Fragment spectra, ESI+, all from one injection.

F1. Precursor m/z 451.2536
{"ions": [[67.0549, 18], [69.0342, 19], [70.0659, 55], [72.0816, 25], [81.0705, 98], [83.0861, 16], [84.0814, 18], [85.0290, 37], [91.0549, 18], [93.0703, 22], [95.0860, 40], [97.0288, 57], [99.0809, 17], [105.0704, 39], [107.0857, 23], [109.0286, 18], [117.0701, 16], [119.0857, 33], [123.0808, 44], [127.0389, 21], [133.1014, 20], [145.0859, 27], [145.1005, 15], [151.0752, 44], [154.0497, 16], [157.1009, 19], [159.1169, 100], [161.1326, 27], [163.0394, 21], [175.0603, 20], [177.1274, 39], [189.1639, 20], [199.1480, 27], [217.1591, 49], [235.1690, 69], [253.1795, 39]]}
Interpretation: Fragments with one fitting formula: 161.1326 C12H17+, 159.1169 C12H15+, 157.1009 C12H13+, 154.0497 C7H8NO3+, 145.0859 C7H13O3+, 133.1014 C10H13+, 127.0389 C6H7O3+, 123.0808 C8H11O+, 119.0857 C9H11+, 117.0701 C9H9+, 109.0286 C6H5O2+, 107.0857 C8H11+, 105.0704 C8H9+, 99.0809 C6H11O+, 97.0288 C5H5O2+, 95.0860 C7H11+, 93.0703 C7H9+, 85.0290 C4H5O2+, 83.0861 C6H11+. Formula: undetermined. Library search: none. Energy setting: 27.5.

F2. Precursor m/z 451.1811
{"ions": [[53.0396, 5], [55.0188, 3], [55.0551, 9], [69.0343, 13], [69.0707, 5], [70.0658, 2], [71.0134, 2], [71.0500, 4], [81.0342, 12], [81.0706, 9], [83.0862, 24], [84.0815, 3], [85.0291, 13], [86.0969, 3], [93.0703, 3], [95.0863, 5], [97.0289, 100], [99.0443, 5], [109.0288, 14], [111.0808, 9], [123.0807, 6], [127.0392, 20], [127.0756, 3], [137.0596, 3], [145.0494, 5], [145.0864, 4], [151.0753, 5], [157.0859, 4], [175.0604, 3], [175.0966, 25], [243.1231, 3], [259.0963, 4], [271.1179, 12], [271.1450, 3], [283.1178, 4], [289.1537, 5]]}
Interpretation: Tentative composition C19H31O12+. Estimated probability 0.78. Energy setting: 27.5.
Peaks: 53.0396: C4H5+; 55.0551: C4H7+; 69.0343: C4H5O+; 69.0707: C5H9+; 81.0342: C5H5O+; 81.0706: C6H9+; 83.0862: C6H11+; 85.0291: C4H5O2+; 95.0863: C7H11+; 97.0289: C5H5O2+; 99.0443: C5H7O2+; 109.0288: C6H5O2+; 111.0808: C7H11O+; 123.0807: C8H11O+; 127.0392: C6H7O3+; 145.0494: C6H9O4+; 151.0753: C9H11O2+; 175.0966: C8H15O4+; 271.1179: C13H19O6+

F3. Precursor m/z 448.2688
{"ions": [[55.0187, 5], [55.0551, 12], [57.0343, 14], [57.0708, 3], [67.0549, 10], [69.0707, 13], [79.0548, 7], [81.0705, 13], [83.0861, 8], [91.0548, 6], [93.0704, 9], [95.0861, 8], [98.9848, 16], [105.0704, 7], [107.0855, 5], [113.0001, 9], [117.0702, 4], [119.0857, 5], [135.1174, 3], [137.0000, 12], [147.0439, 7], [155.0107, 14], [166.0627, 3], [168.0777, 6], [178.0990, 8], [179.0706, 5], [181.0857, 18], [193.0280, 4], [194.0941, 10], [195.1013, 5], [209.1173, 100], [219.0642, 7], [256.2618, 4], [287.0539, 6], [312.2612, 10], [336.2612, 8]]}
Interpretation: Tentative composition C25H38NO6+. Estimated probability 0.90. Energy setting: 27.5.
Peaks: 55.0187: C3H3O+; 55.0551: C4H7+; 57.0343: C3H5O+; 67.0549: C5H7+; 69.0707: C5H9+; 79.0548: C6H7+; 81.0705: C6H9+; 83.0861: C6H11+; 91.0548: C7H7+; 93.0704: C7H9+; 95.0861: C7H11+; 105.0704: C8H9+; 107.0855: C8H11+; 119.0857: C9H11+; 147.0439: C9H7O2+; 179.0706: C10H11O3+; 181.0857: C10H13O3+; 194.0941: C11H14O3+•; 195.1013: C11H15O3+; 209.1173: C12H17O3+

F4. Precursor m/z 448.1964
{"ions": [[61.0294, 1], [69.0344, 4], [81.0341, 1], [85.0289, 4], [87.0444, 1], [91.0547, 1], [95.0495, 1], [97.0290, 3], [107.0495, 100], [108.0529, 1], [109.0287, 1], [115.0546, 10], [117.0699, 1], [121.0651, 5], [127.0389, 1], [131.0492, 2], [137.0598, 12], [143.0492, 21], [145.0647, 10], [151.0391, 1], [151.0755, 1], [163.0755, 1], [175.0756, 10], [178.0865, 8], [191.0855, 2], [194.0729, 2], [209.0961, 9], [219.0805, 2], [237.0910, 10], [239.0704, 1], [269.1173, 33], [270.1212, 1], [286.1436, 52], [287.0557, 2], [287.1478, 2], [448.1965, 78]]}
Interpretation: Tentatively COc1cc2c(cc1O)C(Cc1ccc(OC3OC(CO)C(O)C(O)C3O)cc1)NCC2 or a related isomer (C23H29NO8, [M+H]+). Likely class: Isoquinolines and derivatives. Estimated probability 0.53. Energy setting: 27.5.
Possible structures for C23H29NO8 [M+H]+ (probability): COc1cc2c(cc1O)C(Cc1ccc(OC3OC(CO)C(O)C(O)C3O)cc1)NCC2 0.18; other 0.82
Peaks: 85.0289: C4H5O2+; 107.0495: C7H7O+; 115.0546: C9H7+; 121.0651: C8H9O+; 137.0598: C8H9O2+; 143.0492: C10H7O+; 145.0647: C10H9O+; 175.0756: C11H11O2+; 178.0865: C10H12NO2+; 209.0961: C15H13O+; 237.0910: C16H13O2+; 269.1173: C17H17O3+; 286.1436: C17H20NO3+; 448.1965: precursor

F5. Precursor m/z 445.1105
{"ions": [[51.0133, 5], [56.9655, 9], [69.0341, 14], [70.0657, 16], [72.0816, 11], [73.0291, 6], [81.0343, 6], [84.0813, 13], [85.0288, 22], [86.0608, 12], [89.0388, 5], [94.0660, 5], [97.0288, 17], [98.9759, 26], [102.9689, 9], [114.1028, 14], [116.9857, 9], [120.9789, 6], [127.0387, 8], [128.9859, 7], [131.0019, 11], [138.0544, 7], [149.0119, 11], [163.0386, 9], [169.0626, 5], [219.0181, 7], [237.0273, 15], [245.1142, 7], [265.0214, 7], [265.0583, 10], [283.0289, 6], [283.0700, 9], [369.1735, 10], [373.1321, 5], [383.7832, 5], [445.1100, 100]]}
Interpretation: Fragments with one fitting formula: 127.0387 C6H7O3+, 114.1028 C5H12N3+, 97.0288 C5H5O2+, 89.0388 C7H5+, 85.0288 C4H5O2+, 84.0813 C5H10N+. Possible markers: 84.0813 (lysine or pipecolate immonium). Formula: undetermined. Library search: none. Energy setting: 27.5.

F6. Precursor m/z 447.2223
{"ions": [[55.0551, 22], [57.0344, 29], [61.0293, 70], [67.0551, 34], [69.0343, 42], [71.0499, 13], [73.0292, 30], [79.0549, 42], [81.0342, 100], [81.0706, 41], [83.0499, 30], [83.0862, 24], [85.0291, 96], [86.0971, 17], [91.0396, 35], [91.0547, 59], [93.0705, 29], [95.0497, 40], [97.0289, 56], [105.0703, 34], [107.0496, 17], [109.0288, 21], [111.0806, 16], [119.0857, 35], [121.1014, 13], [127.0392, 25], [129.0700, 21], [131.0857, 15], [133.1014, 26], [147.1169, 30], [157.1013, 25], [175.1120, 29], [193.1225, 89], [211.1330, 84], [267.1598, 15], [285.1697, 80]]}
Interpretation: Mass differences fit C6H10O5 to 285.1697, C6H12O6 to 267.1598. Fragments with one fitting formula: 157.1013 C12H13+, 147.1169 C11H15+, 133.1014 C10H13+, 131.0857 C10H11+, 129.0700 C10H9+, 127.0392 C6H7O3+, 121.1014 C9H13+, 119.0857 C9H11+, 111.0806 C7H11O+, 109.0288 C6H5O2+, 107.0496 C7H7O+, 105.0703 C8H9+, 97.0289 C5H5O2+, 95.0497 C6H7O+, 91.0547 C7H7+. Possible markers: 91.0547 (benzyl or tropylium). Formula: undetermined. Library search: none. Energy setting: 27.5.

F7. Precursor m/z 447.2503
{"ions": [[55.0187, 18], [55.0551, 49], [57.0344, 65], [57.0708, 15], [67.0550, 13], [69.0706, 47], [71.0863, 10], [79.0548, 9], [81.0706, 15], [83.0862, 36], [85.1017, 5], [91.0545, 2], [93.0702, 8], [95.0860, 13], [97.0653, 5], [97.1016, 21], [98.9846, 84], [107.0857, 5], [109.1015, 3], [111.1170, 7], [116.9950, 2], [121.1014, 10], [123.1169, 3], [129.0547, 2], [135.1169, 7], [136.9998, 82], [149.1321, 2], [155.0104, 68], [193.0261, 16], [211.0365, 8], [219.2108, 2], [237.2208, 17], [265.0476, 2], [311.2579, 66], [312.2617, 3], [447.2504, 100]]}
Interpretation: Fragments with one fitting formula: 135.1169 C10H15+, 121.1014 C9H13+, 111.1170 C8H15+, 107.0857 C8H11+, 97.1016 C7H13+, 97.0653 C6H9O+, 95.0860 C7H11+, 93.0702 C7H9+, 85.1017 C6H13+. Formula candidates: C22H40O7P+ (score 0.29, explains 53%). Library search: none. Energy setting: 27.5.

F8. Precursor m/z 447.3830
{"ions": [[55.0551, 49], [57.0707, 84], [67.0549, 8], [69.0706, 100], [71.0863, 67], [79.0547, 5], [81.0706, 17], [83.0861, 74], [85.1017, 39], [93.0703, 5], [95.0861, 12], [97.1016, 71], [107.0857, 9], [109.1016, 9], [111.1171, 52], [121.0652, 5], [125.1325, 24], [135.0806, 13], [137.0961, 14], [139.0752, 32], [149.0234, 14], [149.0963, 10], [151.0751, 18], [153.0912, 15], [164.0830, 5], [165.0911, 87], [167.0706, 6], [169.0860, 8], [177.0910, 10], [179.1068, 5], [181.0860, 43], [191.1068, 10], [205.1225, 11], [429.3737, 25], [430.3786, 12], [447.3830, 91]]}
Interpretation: Tentative composition C29H51O3+. This spectrum alone may not be enough to confirm it. Estimated probability 0.75. Energy setting: 27.5.
Possible structures for C29H50O3 [M+H]+ (probability): Tocopherylquinone, CC1=C(C)C(=O)C(CCC(C)(O)CCCC(C)CCCC(C)CCCC(C)C)=C(C)C1=O 0.24; Cc1c(O)c(C)c2c(c1CO)OC(C)(CCCC(C)CCCC(C)CCCC(C)C)CC2 0.12; Cc1c(C)c2c(c(C)c1O)CCC(C)(CCCC(C)CCCC(C)CCCC(C)(C)O)O2 0.05; CC1=C(C)C(C)(O)C(=O)C2=C1OC(C)(CCCC(C)CCCC(C)CCCC(C)C)CC2 0.04; CCCCCCCCCCCCCCCCC(C)(O)CCC1=C(C)C(=O)C(C)=C(C)C1=O 0.03; other 0.52
Peaks: 55.0551: C4H7+; 57.0707: C4H9+; 67.0549: C5H7+; 69.0706: C5H9+; 71.0863: C5H11+; 79.0547: C6H7+; 81.0706: C6H9+; 83.0861: C6H11+; 85.1017: C6H13+; 93.0703: C7H9+; 95.0861: C7H11+; 97.1016: C7H13+; 107.0857: C8H11+; 109.1016: C8H13+; 111.1171: C8H15+; 121.0652: C8H9O+; 125.1325: C9H17+; 135.0806: C9H11O+; 137.0961: C9H13O+; 139.0752: C8H11O2+; 149.0963: C10H13O+; 151.0751: C9H11O2+; 153.0912: C9H13O2+; 165.0911: C10H13O2+; 167.0706: C9H11O3+; 169.0860: C9H13O3+; 177.0910: C11H13O2+; 179.1068: C11H15O2+; 181.0860: C10H13O3+; 191.1068: C12H15O2+; 205.1225: C13H17O2+; 429.3737: C29H49O2+ (H2O lost); 447.3830: precursor

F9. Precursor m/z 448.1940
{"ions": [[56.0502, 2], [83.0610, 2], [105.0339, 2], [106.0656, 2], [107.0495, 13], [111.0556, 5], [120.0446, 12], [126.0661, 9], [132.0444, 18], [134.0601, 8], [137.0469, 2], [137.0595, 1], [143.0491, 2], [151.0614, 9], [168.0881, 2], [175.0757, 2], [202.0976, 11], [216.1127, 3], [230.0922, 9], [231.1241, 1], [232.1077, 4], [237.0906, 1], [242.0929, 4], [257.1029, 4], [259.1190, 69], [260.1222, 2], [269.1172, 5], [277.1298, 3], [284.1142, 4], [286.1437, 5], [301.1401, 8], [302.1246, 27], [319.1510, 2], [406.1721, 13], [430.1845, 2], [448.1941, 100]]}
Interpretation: [M+H]+ of C19H25N7O6; best candidate, uncertain: NC1=NC2NCC(CNc3ccc(C(=O)NC(CCC(=O)O)C(=O)O)cc3)NC2C(=O)N1. Estimated probability 0.56. Energy setting: 27.5.
Possible structures for C19H25N7O6 [M+H]+ (probability): NC1=NC2NCC(CNc3ccc(C(=O)NC(CCC(=O)O)C(=O)O)cc3)NC2C(=O)N1 0.56; other 0.44
Peaks: 107.0495: C7H7O+; 111.0556: C5H7N2O+; 120.0446: C7H6NO+; 126.0661: C5H8N3O+; 132.0444: C8H6NO+; 134.0601: C8H8NO+; 151.0614: C6H7N4O+; 202.0976: C11H12N3O+; 216.1127: C12H14N3O+; 230.0922: C12H12N3O2+; 232.1077: C12H14N3O2+; 242.0929: C13H12N3O2+; 259.1190: C13H15N4O2+; 277.1298: C13H17N4O3+; 284.1142: C14H14N5O2+; 302.1246: C14H16N5O3+; 406.1721: C18H24N5O6+ (CH2N2 lost); 448.1941: precursor

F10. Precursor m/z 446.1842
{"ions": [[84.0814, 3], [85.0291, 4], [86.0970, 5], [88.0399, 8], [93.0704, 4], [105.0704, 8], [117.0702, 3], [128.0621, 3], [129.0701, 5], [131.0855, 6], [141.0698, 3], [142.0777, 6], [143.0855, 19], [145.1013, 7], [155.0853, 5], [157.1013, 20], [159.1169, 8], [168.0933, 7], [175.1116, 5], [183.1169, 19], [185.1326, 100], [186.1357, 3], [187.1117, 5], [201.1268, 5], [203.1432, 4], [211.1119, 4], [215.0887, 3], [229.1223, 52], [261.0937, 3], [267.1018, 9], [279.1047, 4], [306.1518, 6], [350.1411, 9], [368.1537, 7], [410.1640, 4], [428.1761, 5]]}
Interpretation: Tentative composition C20H32NO8S+. Estimated probability 0.61. Energy setting: 27.5.
Peaks: 105.0704: C8H9+; 129.0701: C10H9+; 131.0855: C10H11+; 143.0855: C11H11+; 145.1013: C11H13+; 155.0853: C12H11+; 157.1013: C12H13+; 159.1169: C12H15+; 175.1116: C12H15O+; 183.1169: C14H15+; 185.1326: C14H17+; 187.1117: C13H15O+; 201.1268: C14H17O+; 211.1119: C15H15O+; 229.1223: C15H17O2+; 267.1018: C17H15O3+; 306.1518: C17H24NO2S+; 368.1537: C18H26NO5S+ (C2H6O3 lost); 410.1640: C20H28NO6S+ (2 H2O lost)

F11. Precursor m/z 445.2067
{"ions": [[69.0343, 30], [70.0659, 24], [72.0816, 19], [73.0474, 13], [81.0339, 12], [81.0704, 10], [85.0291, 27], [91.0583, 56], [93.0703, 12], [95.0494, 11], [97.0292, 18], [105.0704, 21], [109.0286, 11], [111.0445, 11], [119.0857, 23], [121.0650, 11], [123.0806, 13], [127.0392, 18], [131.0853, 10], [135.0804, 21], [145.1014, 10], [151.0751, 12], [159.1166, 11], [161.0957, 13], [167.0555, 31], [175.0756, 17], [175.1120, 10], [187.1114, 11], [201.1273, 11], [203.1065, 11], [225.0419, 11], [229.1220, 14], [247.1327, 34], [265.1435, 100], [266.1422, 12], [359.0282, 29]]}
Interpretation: Mass differences fit C6H12O6 to 265.1435. Fragments with one fitting formula: 159.1166 C12H15+, 145.1014 C11H13+, 135.0804 C9H11O+, 131.0853 C10H11+, 127.0392 C6H7O3+, 123.0806 C8H11O+, 121.0650 C8H9O+, 119.0857 C9H11+, 111.0445 C6H7O2+, 109.0286 C6H5O2+, 105.0704 C8H9+, 95.0494 C6H7O+, 93.0703 C7H9+, 81.0704 C6H9+, 81.0339 C5H5O+. Formula: undetermined. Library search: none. Energy setting: 27.5.

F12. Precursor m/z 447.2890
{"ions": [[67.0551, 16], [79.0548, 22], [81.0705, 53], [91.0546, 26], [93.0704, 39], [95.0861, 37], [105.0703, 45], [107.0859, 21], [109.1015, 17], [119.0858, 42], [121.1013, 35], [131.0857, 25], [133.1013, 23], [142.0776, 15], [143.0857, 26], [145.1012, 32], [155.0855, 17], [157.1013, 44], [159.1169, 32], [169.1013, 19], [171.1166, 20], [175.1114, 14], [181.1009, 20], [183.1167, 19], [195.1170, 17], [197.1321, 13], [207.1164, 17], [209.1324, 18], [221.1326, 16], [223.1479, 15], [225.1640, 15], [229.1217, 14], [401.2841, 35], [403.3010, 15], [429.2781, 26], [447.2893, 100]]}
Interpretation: Tentative composition C30H39O3+. Estimated probability 0.84. Energy setting: 27.5.
Peaks: 67.0551: C5H7+; 79.0548: C6H7+; 81.0705: C6H9+; 91.0546: C7H7+; 93.0704: C7H9+; 95.0861: C7H11+; 105.0703: C8H9+; 107.0859: C8H11+; 109.1015: C8H13+; 119.0858: C9H11+; 121.1013: C9H13+; 131.0857: C10H11+; 133.1013: C10H13+; 142.0776: C11H10+•; 143.0857: C11H11+; 145.1012: C11H13+; 155.0855: C12H11+; 157.1013: C12H13+; 159.1169: C12H15+; 169.1013: C13H13+; 171.1166: C13H15+; 175.1114: C12H15O+; 181.1009: C14H13+; 183.1167: C14H15+; 195.1170: C15H15+; 197.1321: C15H17+; 207.1164: C16H15+; 209.1324: C16H17+; 221.1326: C17H17+; 223.1479: C17H19+; 225.1640: C17H21+; 229.1217: C15H17O2+; 401.2841: C29H37O+ (CH2O2 lost); 403.3010: C29H39O+ (CO2 lost); 429.2781: C30H37O2+ (H2O lost); 447.2893: precursor

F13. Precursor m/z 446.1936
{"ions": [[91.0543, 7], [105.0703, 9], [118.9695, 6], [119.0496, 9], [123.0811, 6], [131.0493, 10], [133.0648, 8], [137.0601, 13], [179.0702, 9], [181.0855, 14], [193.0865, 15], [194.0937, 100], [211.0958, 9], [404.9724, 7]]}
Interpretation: Fragments with one fitting formula: 137.0601 C8H9O2+, 105.0703 C8H9+, 91.0543 C7H7+. Formula: undetermined. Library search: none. Energy setting: 27.5.

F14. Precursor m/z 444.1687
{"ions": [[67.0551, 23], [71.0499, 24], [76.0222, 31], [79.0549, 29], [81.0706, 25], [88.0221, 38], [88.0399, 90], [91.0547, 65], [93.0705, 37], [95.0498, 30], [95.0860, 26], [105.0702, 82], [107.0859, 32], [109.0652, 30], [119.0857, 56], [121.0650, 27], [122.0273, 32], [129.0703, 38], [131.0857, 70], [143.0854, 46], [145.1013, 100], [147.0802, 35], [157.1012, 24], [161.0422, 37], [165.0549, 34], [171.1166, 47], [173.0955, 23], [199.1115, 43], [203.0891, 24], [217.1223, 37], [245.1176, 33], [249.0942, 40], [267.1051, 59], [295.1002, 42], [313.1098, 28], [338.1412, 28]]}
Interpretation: Tentative composition C20H30NO8S+. Estimated probability 0.80. Energy setting: 27.5.
Peaks: 67.0551: C5H7+; 71.0499: C4H7O+; 79.0549: C6H7+; 81.0706: C6H9+; 91.0547: C7H7+; 93.0705: C7H9+; 95.0498: C6H7O+; 95.0860: C7H11+; 105.0702: C8H9+; 107.0859: C8H11+; 109.0652: C7H9O+; 119.0857: C9H11+; 121.0650: C8H9O+; 129.0703: C10H9+; 131.0857: C10H11+; 143.0854: C11H11+; 145.1013: C11H13+; 147.0802: C10H11O+; 157.1012: C12H13+; 161.0422: C10H9S+; 165.0549: C9H9O3+; 171.1166: C13H15+; 173.0955: C12H13O+; 199.1115: C14H15O+; 203.0891: C13H15S+; 217.1223: C14H17O2+; 245.1176: C15H17O3+; 249.0942: C14H17O2S+; 267.1051: C14H19O3S+; 295.1002: C15H19O4S+; 313.1098: C15H21O5S+

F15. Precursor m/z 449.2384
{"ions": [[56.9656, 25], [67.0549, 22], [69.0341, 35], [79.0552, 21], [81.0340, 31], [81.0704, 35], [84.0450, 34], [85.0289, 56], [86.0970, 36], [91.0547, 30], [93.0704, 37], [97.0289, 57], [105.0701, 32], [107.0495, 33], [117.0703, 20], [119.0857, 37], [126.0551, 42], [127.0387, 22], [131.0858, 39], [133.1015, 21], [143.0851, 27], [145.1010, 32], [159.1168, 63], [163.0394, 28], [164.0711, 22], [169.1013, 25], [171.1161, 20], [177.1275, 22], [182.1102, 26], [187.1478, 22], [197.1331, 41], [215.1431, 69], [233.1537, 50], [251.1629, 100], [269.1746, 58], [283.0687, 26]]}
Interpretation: Mass differences fit C6H12O6 to 269.1746. Fragments with one fitting formula: 169.1013 C13H13+, 159.1168 C12H15+, 145.1010 C11H13+, 133.1015 C10H13+, 131.0858 C10H11+, 127.0387 C6H7O3+, 126.0551 C6H8NO2+, 119.0857 C9H11+, 117.0703 C9H9+, 107.0495 C7H7O+, 105.0701 C8H9+, 97.0289 C5H5O2+, 93.0704 C7H9+, 91.0547 C7H7+, 86.0970 C5H12N+, 85.0289 C4H5O2+, 81.0704 C6H9+, 81.0340 C5H5O+. Possible markers: 91.0547 (benzyl or tropylium), 86.0970 (leucine or isoleucine immonium). Formula: undetermined. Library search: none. Energy setting: 27.5.

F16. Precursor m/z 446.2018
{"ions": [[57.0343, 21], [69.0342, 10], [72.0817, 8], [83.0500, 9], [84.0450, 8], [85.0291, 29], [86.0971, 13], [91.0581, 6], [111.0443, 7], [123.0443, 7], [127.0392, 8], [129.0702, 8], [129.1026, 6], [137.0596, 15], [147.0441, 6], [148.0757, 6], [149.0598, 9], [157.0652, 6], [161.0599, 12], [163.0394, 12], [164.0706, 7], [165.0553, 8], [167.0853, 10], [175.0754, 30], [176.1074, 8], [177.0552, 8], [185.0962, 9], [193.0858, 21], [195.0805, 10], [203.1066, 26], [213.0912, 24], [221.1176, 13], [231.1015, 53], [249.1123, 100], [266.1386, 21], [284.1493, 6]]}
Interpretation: Tentative composition C20H32NO10+. Estimated probability 0.84. Energy setting: 27.5.
Peaks: 57.0343: C3H5O+; 69.0342: C4H5O+; 83.0500: C5H7O+; 85.0291: C4H5O2+; 111.0443: C6H7O2+; 123.0443: C7H7O2+; 127.0392: C6H7O3+; 129.0702: C10H9+; 137.0596: C8H9O2+; 147.0441: C9H7O2+; 149.0598: C9H9O2+; 157.0652: C11H9O+; 161.0599: C10H9O2+; 163.0394: C9H7O3+; 164.0706: C9H10NO2+; 165.0553: C9H9O3+; 167.0853: C13H11+; 175.0754: C11H11O2+; 176.1074: C11H14NO+; 177.0552: C10H9O3+; 185.0962: C13H13O+; 193.0858: C11H13O3+; 195.0805: C14H11O+; 203.1066: C13H15O2+; 213.0912: C14H13O2+; 221.1176: C13H17O3+; 231.1015: C14H15O3+; 249.1123: C14H17O4+; 266.1386: C14H20NO4+; 284.1493: C14H22NO5+

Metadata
Organism listed for the study: Liriodendron chinense
MS platform: Q Exactive
Study: Reference metabolome of Liriodendron chinense, several tissues, redundant spectra removed
